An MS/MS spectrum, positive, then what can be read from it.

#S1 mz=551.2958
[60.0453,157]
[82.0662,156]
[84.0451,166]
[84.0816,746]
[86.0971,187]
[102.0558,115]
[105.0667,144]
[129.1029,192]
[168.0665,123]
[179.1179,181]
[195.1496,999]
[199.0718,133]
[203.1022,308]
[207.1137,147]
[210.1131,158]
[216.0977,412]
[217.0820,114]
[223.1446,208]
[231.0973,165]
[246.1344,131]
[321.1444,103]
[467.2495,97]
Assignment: Low-mass fragments fit 129.1029 C6H13N2O+, 86.0971 C5H12N+, 84.0451 C4H6NO+. Formula: undetermined. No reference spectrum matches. Retention 46 s.

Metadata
Organism: Akkermansia muciniphila
Acquired on: Q Exactive
Study design: Anaerobic human gut bacteria were cultured in a medium, with and without a chemical mixture, to study biotransformation by non-targeted LC-MS/MS metabolomics. Cultures were sampled over 0 to 24 h and compared with medium-only controls.
Treatment: chemical mixture added
Strain: ATCC BAA-835
Method: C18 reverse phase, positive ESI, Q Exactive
Time: 24 h
Extract: methanol-water 1:1
Study: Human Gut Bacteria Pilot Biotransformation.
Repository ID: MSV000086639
